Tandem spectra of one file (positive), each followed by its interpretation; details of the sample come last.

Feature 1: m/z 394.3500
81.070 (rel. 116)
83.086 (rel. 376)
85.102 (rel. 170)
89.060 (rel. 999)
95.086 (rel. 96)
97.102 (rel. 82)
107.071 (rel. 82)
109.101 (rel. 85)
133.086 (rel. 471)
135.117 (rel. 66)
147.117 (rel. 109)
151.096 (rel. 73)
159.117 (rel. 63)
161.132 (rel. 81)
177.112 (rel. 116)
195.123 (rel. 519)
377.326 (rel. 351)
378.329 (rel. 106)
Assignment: Small ions: 161.132 C12H17+, 159.117 C12H15+, 147.117 C11H15+, 135.117 C10H15+, 109.101 C8H13+, 107.071 C4H11O3+, 97.102 C7H13+, 95.086 C7H11+, 89.060 C4H9O2+, 85.102 C6H13+, 83.086 C6H11+, 81.070 C6H9+. Retention 342 s.

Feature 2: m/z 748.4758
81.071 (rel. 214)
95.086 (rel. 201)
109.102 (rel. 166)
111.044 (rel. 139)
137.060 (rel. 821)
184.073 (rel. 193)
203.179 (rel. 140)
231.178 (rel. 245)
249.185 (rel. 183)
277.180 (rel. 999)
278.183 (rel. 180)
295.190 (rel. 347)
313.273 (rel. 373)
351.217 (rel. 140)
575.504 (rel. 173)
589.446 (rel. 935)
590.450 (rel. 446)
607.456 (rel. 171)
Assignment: Mass differences fit C2H8NO4P to 607.456. Small ions: 111.044 C6H7O2+, 109.102 C8H13+, 95.086 C7H11+, 81.071 C6H9+. Retention 342 s.

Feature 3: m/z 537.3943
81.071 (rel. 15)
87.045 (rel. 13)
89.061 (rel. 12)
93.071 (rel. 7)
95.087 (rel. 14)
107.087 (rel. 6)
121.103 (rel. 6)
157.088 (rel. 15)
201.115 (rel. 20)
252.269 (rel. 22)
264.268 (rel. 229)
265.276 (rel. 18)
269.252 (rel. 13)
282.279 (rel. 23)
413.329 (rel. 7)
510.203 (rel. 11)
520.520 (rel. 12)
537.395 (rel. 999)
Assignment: Ion formula probably C35H53O4+. This scan alone may not settle the call. Retention 343 s.

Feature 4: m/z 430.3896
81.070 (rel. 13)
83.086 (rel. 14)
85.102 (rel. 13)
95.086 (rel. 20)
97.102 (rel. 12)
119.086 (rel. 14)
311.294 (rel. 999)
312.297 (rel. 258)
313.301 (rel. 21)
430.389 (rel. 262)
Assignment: Tentatively bis(2-hydroxyethyl)-methyl-(2-octadecanoyloxyethyl)azanium, CCCCCCCCCCCCCCCCCC(=O)OCC[N+](C)(CCO)CCO or a related isomer (C25H52NO4, [M]+). (p = 0.62). Retention 343 s.
Annotated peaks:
- 430.389 precursor
- 311.294 C20H39O2+
Possible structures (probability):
- bis(2-hydroxyethyl)-methyl-(2-octadecanoyloxyethyl)azanium, CCCCCCCCCCCCCCCCCC(=O)OCC[N+](C)(CCO)CCO as [M]+ (0.62)
- 2-(2-prop-2-enoxyethoxy)ethyl octadecanoate, C=CCOCCOCCOC(=O)CCCCCCCCCCCCCCCCC as [M+NH4]+ (0.04)
- 2-[2-[2-(methylamino)ethoxy]ethoxy]ethyl octadecanoate, CCCCCCCCCCCCCCCCCC(=O)OCCOCCOCCNC as [M+H]+ (0.03)
- not listed (0.31)

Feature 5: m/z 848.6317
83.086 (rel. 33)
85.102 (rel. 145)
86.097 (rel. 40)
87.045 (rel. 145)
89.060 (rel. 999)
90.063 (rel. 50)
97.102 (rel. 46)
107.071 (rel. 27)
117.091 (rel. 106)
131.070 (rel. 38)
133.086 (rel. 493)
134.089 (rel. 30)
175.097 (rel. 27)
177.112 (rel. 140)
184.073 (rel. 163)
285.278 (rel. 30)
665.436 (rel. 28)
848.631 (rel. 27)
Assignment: Likely formula C42H86O15 ([M+NH4]+, ion C42H90NO15+). This scan alone may not settle the call. (p = 0.74). Retention 343 s.
Annotated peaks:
- 848.631 precursor
- 184.073 C9H12O4+•
- 177.112 C8H17O4+
- 133.086 C6H13O3+
- 117.091 C6H13O2+
- 97.102 C7H13+
- 89.060 C4H9O2+
- 87.045 C4H7O2+
- 85.102 C6H13+
Possible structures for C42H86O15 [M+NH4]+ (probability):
- CCCCCCCCCCCCCCOCCOCCOCCOCCOCCOCCOCCOCCOCCOCCOCCOCCOCCOCCO (0.34)
- not listed (0.66)

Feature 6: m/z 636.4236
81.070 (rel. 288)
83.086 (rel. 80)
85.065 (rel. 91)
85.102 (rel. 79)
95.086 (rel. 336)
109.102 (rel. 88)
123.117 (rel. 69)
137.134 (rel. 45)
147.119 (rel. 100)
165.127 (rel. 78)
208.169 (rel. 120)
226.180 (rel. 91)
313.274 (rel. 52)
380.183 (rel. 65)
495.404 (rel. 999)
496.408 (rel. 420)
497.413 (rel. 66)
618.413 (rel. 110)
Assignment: Tentatively the lipid PE 27:1;O (C32H62NO9P, [M+H]+). (p = 0.70). Retention 343 s.
Annotated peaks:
- 618.413 C32H61NO8P+
- 495.404 C30H55O5+
- 380.183 C16H31NO7P+
- 313.274 C19H37O3+
- 226.180 C13H24NO2+
- 208.169 C13H22NO+
- 165.127 C11H17O+
- 123.117 C9H15+
- 109.102 C8H13+
- 95.086 C7H11+
- 85.102 C6H13+
- 85.065 C5H9O+
- 83.086 C6H11+
- 81.070 C6H9+

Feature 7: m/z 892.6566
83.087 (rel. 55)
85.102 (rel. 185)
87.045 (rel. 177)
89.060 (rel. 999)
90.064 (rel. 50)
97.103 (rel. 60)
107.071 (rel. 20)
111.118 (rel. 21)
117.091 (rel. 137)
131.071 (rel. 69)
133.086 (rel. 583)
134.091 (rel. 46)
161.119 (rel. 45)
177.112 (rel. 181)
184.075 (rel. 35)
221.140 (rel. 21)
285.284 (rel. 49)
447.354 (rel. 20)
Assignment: Tentatively CCCCCCCCCCCCCCOCCOCCOCCOCCOCCOCCOCCOCCOCCOCCOCCOCCOCCOCCOCCO or a related isomer (C44H90O16, [M+NH4]+). (p = 0.52). Retention 343 s.
Annotated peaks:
- 177.112 C8H17O4+
- 133.086 C6H13O3+
- 131.071 C6H11O3+
- 117.091 C6H13O2+
- 89.060 C4H9O2+
- 87.045 C4H7O2+
- 85.102 C6H13+
Possible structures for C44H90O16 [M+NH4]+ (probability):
- CCCCCCCCCCCCCCOCCOCCOCCOCCOCCOCCOCCOCCOCCOCCOCCOCCOCCOCCOCCO (0.33)
- not listed (0.67)

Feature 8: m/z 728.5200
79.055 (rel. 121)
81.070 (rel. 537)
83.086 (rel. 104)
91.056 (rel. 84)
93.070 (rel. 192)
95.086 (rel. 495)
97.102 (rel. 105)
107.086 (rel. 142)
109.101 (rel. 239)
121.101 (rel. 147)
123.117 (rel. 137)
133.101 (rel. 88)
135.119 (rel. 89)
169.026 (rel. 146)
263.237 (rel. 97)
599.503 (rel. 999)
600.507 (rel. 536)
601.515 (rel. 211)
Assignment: Likely CCCCCC=CCC=CCCCCCCCC(=O)OCC(COP(=O)(O)OC)OC(=O)CCCCCCCC=CCC=CCCCCC or a close isomer (C40H71O8P, [M+NH4]+). (p = 0.72). Retention 344 s.
Annotated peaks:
- 599.503 C39H67O4+
- 263.237 C18H31O+
- 169.026 C4H10O5P+
- 133.101 C10H13+
- 123.117 C9H15+
- 121.101 C9H13+
- 109.101 C8H13+
- 107.086 C8H11+
- 97.102 C7H13+
- 95.086 C7H11+
- 93.070 C7H9+
- 83.086 C6H11+
- 81.070 C6H9+
- 79.055 C6H7+
Possible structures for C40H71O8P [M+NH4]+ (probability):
- CCCCCC=CCC=CCCCCCCCC(=O)OCC(COP(=O)(O)OC)OC(=O)CCCCCCCC=CCC=CCCCCC (0.72)
- CCC=CCC=CCC=CCCCCCCCCCC(=O)OC(COC(=O)CCCCCCCC=CCCCCCC)COP(=O)(O)OC (0.03)
- not listed (0.25)

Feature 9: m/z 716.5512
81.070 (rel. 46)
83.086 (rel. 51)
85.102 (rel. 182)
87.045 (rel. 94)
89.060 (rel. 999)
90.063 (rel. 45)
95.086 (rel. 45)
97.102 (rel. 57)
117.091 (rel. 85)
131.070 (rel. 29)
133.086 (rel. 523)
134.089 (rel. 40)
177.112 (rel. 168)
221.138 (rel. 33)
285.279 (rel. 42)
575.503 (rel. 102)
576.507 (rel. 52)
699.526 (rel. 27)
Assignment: Tentatively CCCCCCCCCCCCCCOCCOCCOCCOCCOCCOCCOCCOCCOCCOCCOCCO or a related isomer (C36H74O12, [M+NH4]+). (p = 0.68). Retention 345 s.
Annotated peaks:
- 285.279 C18H37O2+
- 177.112 C8H17O4+
- 133.086 C6H13O3+
- 117.091 C6H13O2+
- 97.102 C7H13+
- 95.086 C7H11+
- 89.060 C4H9O2+
- 87.045 C4H7O2+
- 85.102 C6H13+
- 83.086 C6H11+
- 81.070 C6H9+
Possible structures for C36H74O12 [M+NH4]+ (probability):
- CCCCCCCCCCCCCCOCCOCCOCCOCCOCCOCCOCCOCCOCCOCCOCCO (0.68)
- not listed (0.32)

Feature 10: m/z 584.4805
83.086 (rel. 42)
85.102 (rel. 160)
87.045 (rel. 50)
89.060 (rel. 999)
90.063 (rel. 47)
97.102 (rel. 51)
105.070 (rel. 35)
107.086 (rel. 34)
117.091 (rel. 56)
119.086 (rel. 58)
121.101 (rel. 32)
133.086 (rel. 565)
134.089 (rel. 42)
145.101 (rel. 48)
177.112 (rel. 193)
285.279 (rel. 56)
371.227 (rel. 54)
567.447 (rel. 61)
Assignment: Small ions: 119.086 C9H11+, 117.091 C6H13O2+, 97.102 C7H13+, 89.060 C4H9O2+, 87.045 C4H7O2+, 85.102 C6H13+. Retention 345 s.

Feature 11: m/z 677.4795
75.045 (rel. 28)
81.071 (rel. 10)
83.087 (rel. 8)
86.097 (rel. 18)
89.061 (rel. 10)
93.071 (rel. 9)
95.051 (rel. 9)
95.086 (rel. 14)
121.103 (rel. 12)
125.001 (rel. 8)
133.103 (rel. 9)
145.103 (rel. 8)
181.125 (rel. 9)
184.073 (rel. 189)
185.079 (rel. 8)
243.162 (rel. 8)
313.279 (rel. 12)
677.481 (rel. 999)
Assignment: Small ions: 95.086 C7H11+, 86.097 C5H12N+, 75.045 C3H7O2+. Retention 346 s.

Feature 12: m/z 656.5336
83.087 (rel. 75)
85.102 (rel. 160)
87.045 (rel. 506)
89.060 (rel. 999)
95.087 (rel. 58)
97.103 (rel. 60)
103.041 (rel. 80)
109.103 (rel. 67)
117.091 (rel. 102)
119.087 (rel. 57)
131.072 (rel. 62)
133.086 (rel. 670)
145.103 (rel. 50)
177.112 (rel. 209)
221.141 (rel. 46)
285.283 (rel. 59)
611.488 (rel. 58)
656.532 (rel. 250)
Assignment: Likely formula C34H70O10 ([M+NH4]+, ion C34H74NO10+). (p = 0.90). Retention 346 s.
Annotated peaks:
- 656.532 precursor
- 117.091 C6H13O2+
- 87.045 C4H7O2+
- 85.102 C6H13+
Possible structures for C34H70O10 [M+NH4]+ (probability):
- CCCCCCCCCCCCCCCCOCCOCCOCCOCCOCCOCCOCCOCCOCCO (0.46)
- not listed (0.54)

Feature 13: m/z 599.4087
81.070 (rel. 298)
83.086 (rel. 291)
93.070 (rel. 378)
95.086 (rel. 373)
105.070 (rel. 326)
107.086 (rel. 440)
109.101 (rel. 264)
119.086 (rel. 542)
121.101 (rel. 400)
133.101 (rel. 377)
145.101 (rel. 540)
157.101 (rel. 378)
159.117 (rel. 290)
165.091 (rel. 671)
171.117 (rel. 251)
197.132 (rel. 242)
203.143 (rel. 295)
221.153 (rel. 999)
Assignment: Ion formula probably C40H55O4+. (p = 0.81). Retention 346 s.
Annotated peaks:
- 221.153 C14H21O2+
- 203.143 C14H19O+
- 197.132 C15H17+
- 171.117 C13H15+
- 165.091 C10H13O2+
- 159.117 C12H15+
- 157.101 C12H13+
- 145.101 C11H13+
- 133.101 C10H13+
- 121.101 C9H13+
- 119.086 C9H11+
- 109.101 C8H13+
- 107.086 C8H11+
- 105.070 C8H9+
- 95.086 C7H11+
- 93.070 C7H9+
- 83.086 C6H11+
- 81.070 C6H9+

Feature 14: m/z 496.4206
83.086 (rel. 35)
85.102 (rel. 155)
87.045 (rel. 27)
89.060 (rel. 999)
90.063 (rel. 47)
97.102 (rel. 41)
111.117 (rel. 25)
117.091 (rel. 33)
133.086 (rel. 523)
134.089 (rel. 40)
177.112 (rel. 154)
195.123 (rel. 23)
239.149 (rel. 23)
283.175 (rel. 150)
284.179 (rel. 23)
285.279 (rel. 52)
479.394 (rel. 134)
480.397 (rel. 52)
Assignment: Tentatively 3,6,9,12,15,18-Hexaoxadotriacontan-1-ol, CCCCCCCCCCCCCCOCCOCCOCCOCCOCCOCCO or a related isomer (C26H54O7, [M+NH4]+). (p = 0.59). Retention 347 s.
Annotated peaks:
- 479.394 C26H55O7+
- 283.175 C12H27O7+
- 97.102 C7H13+
- 85.102 C6H13+
Possible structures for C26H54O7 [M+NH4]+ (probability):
- 3,6,9,12,15,18-Hexaoxadotriacontan-1-ol, CCCCCCCCCCCCCCOCCOCCOCCOCCOCCOCCO (0.59)
- not listed (0.41)

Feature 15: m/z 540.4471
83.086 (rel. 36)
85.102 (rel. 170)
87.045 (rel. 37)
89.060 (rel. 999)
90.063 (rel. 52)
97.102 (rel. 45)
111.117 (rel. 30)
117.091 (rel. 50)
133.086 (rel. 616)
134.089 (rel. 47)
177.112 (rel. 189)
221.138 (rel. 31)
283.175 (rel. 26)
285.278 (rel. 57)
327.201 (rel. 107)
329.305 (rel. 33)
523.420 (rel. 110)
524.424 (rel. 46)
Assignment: Tentatively CCCCCCCCCCCCCCOCCOCCOCCOCCOCCOCCOCCO or a related isomer (C28H58O8, [M+NH4]+). Likely class: Organooxygen compounds. (p = 0.53). Retention 347 s.
Annotated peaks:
- 523.420 C28H59O8+
- 327.201 C14H31O8+
- 285.278 C18H37O2+
- 117.091 C6H13O2+
- 97.102 C7H13+
- 85.102 C6H13+
Possible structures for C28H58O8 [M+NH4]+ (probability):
- CCCCCCCCCCCCCCOCCOCCOCCOCCOCCOCCOCCO (0.53)
- not listed (0.47)

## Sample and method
Source: Zea mays
Acquired on: Q-Exactive
Run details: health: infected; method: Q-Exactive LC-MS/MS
Dataset: 3D-Maize I
Repository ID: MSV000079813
